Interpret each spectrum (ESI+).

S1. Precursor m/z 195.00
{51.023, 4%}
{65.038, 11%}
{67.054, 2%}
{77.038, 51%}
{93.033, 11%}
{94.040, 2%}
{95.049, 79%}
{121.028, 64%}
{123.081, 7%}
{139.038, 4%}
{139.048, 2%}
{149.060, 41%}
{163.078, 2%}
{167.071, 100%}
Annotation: Unknown. tR 13.2 min.

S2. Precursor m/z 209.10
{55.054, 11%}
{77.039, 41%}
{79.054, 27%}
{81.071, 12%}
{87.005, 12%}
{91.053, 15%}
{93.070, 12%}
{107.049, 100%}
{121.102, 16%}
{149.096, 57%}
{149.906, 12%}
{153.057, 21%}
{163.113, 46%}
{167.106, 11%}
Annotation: Reads as inorganic or metal-containing ion. A better scan would help confirm this. Confidence 0.78. tR 13.2 min.

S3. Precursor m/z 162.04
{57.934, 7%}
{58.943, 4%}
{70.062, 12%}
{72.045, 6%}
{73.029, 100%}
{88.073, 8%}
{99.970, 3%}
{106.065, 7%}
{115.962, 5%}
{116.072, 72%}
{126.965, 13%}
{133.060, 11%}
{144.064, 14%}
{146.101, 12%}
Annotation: No confident match or formula. tR 13.3 min.

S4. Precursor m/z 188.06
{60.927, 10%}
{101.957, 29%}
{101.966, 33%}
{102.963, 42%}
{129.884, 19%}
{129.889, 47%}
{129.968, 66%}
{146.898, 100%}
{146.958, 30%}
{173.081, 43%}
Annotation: Reads as inorganic or metal-containing ion. A better scan would help confirm this. Confidence 0.78. tR 13.3 min.

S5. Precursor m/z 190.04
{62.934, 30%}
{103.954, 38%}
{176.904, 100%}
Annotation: Reads as inorganic or metal-containing ion. A better scan would help confirm this. Confidence 0.78. tR 13.4 min.

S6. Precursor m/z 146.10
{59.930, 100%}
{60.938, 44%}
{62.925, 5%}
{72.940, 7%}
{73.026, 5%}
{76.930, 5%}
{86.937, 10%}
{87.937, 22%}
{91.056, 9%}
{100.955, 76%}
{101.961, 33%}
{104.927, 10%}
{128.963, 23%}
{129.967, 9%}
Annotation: Reads as inorganic or metal-containing ion. Confidence 0.80. tR 13.4 min.

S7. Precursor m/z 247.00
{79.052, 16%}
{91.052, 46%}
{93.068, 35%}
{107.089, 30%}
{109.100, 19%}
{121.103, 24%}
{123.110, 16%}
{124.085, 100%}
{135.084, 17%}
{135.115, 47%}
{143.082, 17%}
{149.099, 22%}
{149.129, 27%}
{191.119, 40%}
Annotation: Reads as inorganic or metal-containing ion. A better scan would help confirm this. Confidence 0.78. tR 13.5 min.

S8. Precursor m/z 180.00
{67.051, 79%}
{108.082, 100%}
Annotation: Reads as inorganic or metal-containing ion. A better scan would help confirm this. Confidence 0.78. tR 13.5 min.

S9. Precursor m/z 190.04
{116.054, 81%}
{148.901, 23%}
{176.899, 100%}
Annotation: Reads as inorganic or metal-containing ion. A better scan would help confirm this. Confidence 0.78. tR 13.6 min.

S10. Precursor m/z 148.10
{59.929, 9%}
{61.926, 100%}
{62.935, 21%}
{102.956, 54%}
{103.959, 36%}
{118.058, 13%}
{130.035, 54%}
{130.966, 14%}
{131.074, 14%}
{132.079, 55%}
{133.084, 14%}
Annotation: Reads as inorganic or metal-containing ion. A better scan would help confirm this. Confidence 0.78. tR 13.6 min.

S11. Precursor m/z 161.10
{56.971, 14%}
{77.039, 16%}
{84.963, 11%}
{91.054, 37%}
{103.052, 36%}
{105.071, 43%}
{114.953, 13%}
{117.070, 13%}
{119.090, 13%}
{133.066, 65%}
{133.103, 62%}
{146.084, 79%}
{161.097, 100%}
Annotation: Not annotated. tR 13.6 min.

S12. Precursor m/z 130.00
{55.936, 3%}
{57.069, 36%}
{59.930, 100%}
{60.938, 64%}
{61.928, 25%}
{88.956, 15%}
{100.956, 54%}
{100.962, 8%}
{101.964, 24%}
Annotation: Reads as inorganic or metal-containing ion. Confidence 0.80. tR 13.7 min.

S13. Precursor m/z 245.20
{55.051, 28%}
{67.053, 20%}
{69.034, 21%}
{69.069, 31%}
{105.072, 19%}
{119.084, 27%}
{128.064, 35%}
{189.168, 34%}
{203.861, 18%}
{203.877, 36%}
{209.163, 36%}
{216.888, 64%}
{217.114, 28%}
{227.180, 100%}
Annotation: Reads as inorganic or metal-containing ion. A better scan would help confirm this. Confidence 0.78. tR 13.7 min.

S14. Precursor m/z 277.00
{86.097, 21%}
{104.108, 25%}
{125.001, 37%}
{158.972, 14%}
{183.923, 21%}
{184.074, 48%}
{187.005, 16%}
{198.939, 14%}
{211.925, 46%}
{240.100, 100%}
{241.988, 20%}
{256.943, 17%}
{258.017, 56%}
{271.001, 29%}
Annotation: Not annotated. tR 13.7 min.

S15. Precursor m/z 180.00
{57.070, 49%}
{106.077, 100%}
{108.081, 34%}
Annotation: Reads as inorganic or metal-containing ion. A better scan would help confirm this. Confidence 0.78. tR 13.7 min.

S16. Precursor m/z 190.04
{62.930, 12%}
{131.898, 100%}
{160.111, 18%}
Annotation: Reads as inorganic or metal-containing ion. A better scan would help confirm this. Confidence 0.78. tR 13.7 min.

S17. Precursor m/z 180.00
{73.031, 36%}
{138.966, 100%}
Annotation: Reads as inorganic or metal-containing ion. A better scan would help confirm this. Confidence 0.78. tR 13.8 min.

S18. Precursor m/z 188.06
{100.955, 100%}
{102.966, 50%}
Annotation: Reads as inorganic or metal-containing ion. A better scan would help confirm this. Confidence 0.78. tR 13.9 min.

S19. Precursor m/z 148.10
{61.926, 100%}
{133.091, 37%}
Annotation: Reads as inorganic or metal-containing ion. A better scan would help confirm this. Confidence 0.78. tR 14.0 min.

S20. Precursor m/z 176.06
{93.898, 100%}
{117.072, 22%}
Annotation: Reads as inorganic or metal-containing ion. A better scan would help confirm this. Confidence 0.78. tR 14.1 min.

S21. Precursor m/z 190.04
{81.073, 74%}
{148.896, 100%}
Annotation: Reads as inorganic or metal-containing ion. A better scan would help confirm this. Confidence 0.78. tR 14.1 min.

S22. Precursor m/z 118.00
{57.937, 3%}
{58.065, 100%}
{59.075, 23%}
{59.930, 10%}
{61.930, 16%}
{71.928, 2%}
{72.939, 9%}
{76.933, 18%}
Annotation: Reads as inorganic or metal-containing ion. A better scan would help confirm this. Confidence 0.78. tR 14.1 min.

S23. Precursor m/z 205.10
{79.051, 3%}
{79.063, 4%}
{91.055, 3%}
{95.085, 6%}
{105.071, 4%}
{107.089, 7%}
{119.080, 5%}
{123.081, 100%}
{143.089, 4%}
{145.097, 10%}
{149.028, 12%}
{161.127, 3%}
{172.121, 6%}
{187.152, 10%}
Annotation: Not annotated. tR 14.1 min.

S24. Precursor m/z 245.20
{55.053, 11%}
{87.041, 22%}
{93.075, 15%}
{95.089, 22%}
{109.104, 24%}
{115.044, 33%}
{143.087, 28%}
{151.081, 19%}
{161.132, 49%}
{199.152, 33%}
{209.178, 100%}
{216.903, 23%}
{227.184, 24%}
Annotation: Reads as inorganic or metal-containing ion. A better scan would help confirm this. Confidence 0.78. tR 14.1 min.

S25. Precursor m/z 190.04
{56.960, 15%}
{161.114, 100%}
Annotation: Reads as inorganic or metal-containing ion. A better scan would help confirm this. Confidence 0.78. tR 14.1 min.

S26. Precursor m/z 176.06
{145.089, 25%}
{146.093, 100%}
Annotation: Reads as inorganic or metal-containing ion. A better scan would help confirm this. Confidence 0.78. tR 14.1 min.

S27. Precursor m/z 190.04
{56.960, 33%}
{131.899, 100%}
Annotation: Reads as inorganic or metal-containing ion. A better scan would help confirm this. Confidence 0.78. tR 14.1 min.

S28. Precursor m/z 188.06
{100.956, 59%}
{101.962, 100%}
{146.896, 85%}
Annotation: Reads as inorganic or metal-containing ion. A better scan would help confirm this. Confidence 0.78. tR 14.2 min.

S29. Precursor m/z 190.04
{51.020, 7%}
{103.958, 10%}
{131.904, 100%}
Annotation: Reads as inorganic or metal-containing ion. A better scan would help confirm this. Confidence 0.78. tR 14.2 min.

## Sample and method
Organism or sample type: Mus musculus
Mass spectrometer: ABI Sciex 5600 TripleTOF
Sample metadata: treatment: PCB126; material: serum; genotype: wild type; chromatography: Reversed phase; ACQUITY UPLC BEH C18 (100 x 2.1mm,1.7um)
Study: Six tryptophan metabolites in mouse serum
